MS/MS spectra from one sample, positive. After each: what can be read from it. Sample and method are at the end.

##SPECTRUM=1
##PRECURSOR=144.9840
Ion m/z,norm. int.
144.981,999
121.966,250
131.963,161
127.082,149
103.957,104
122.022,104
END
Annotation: Reads as inorganic or metal-containing ion. RT 244 s.

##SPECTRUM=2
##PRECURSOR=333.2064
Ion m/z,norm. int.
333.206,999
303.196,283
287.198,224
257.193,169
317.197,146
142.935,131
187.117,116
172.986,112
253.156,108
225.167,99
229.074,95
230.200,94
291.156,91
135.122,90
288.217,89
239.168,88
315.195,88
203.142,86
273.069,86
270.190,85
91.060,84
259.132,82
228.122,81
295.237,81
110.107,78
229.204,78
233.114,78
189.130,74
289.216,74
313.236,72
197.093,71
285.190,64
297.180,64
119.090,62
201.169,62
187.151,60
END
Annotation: Ion formula C20H29O4+; adduct and structure open. RT 265 s.

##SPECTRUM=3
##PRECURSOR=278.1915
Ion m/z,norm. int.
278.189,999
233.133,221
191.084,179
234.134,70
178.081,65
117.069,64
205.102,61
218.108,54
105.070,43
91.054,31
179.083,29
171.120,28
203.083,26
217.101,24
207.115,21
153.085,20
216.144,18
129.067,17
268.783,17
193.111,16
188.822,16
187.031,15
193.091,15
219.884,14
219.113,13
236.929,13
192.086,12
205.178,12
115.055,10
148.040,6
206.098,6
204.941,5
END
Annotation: Ion formula C20H24N+; adduct and structure open. Likely class: Dibenzocycloheptenes. This scan alone may not settle the call. RT 244 s.
Assigned peaks: 91.054 C7H7+; 105.070 C8H9+; 115.055 C9H7+; 117.069 C9H9+; 191.084 C15H11+; 205.102 C16H13+; 207.115 C16H15+; 233.133 C18H17+; 278.189 C20H24N+ (precursor)

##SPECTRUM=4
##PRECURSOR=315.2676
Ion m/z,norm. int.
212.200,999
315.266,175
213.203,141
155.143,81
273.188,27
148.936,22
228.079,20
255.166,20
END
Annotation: Ion formula C17H35N2O3+; adduct and structure open. This scan alone may not settle the call. RT 241 s.
Possible structures for C17H34N2O3 [M+H]+ (probability): 2-[3-(decanoylamino)propyl-dimethylazaniumyl]acetate, CCCCCCCCCC(=O)NCCC[N+](C)(C)CC(=O)[O-] 48%; something else 52%
Assigned peaks: 155.143 C10H19O+; 212.200 C13H26NO+; 315.266 C17H35N2O3+ (precursor)

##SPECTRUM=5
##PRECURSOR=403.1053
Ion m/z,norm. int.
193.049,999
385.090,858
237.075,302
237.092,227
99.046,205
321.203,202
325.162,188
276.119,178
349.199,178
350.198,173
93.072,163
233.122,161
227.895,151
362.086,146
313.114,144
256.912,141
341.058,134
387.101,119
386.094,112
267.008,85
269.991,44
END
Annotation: [M+H]+ of C20H18O9; best candidate, uncertain: O=C(O)c1ccc(C(=O)OCCOC(=O)c2ccc(C(=O)OCCO)cc2)cc1. Likely class: Benzene and substituted derivatives. This scan alone may not settle the call. RT 251 s.
Possible structures for C20H18O9 [M+H]+ (probability): O=C(O)c1ccc(C(=O)OCCOC(=O)c2ccc(C(=O)OCCO)cc2)cc1 52%; O=C(O)c1ccc(C(=O)OCCOCCOC(=O)c2ccc(C(=O)O)cc2)cc1 3%; something else 45%
Assigned peaks: 99.046 C5H7O2+; 193.049 C10H9O4+; 237.075 C12H13O5+; 237.092 C16H13O2+; 385.090 C20H17O8+

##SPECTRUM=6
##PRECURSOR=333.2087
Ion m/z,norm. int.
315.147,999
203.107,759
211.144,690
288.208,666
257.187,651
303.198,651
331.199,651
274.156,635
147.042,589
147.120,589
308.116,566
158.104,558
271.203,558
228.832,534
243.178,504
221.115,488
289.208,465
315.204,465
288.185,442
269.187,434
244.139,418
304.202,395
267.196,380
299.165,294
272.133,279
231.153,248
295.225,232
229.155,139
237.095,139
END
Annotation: Ion formula probably C20H29O4+. This scan alone may not settle the call. RT 267 s.

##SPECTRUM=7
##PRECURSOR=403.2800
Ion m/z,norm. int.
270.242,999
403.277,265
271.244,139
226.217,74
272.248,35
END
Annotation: Ion formula probably C20H39N2O6+. RT 267 s.
Possible structures for C20H38N2O6 [M+H]+ (probability): CCCCCCCCCCCC(=O)N(CCO)CCN(CC(=O)O)CC(=O)O 43%; something else 57%
Assigned peaks: 226.217 C14H28NO+; 270.242 C16H32NO2+; 403.277 C20H39N2O6+ (precursor)

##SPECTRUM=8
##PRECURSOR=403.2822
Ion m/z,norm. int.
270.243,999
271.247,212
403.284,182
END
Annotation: Ion formula probably C20H39N2O6+. RT 268 s.
Possible structures for C20H38N2O6 [M+H]+ (probability): CCCCCCCCCCCC(=O)N(CCO)CCN(CC(=O)O)CC(=O)O 43%; something else 57%
Assigned peaks: 270.243 C16H32NO2+; 403.284 C20H39N2O6+ (precursor)

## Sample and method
MS platform: maXis
Preparation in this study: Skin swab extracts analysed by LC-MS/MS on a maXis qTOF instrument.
This injection: run type: pooled QC
Title: skin swabs
Repository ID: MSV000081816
